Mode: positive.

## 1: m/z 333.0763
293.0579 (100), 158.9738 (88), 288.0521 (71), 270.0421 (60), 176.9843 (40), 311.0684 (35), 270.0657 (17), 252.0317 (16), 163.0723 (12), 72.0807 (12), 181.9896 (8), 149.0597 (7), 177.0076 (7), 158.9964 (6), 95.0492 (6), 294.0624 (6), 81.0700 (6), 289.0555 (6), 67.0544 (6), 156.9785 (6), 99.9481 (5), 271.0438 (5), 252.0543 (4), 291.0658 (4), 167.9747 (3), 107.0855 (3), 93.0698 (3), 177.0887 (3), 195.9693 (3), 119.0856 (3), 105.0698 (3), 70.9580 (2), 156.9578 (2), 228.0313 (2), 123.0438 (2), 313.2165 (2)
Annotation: Tentative composition C20H13O5+. This scan alone may not settle the call. Some main peaks are unassigned, so the spectrum may be mixed. Observed at 213 s.

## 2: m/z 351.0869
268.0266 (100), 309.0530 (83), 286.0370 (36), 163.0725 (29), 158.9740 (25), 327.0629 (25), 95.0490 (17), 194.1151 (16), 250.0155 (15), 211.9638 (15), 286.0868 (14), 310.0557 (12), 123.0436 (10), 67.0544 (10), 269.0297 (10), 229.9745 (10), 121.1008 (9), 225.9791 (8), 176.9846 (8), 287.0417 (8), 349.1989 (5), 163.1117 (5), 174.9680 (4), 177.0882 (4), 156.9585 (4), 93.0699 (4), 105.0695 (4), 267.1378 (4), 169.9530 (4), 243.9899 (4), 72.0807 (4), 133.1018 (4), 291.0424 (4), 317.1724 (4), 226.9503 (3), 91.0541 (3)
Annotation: Likely metal adduct ion. (p = 0.58). Observed at 213 s.

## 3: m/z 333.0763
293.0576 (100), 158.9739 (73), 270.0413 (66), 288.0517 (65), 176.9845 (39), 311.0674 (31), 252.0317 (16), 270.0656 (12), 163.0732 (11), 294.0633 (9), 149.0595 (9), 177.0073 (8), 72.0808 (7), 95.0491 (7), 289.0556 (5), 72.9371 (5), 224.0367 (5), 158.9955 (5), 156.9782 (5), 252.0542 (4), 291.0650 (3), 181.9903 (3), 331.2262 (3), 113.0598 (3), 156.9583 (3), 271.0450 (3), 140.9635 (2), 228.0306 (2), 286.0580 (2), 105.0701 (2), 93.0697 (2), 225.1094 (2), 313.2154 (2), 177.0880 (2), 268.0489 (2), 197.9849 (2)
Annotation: Tentative composition C20H13O5+. This scan alone may not settle the call. Some main peaks are unassigned, so the spectrum may be mixed. Observed at 213 s.

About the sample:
Acquired on: Q Exactive
Material: altertoxin II
Extract: ethyl acetate
Run type: standard
Method: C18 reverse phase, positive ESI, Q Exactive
Title: Chemical and Genetic Fungal Diversity
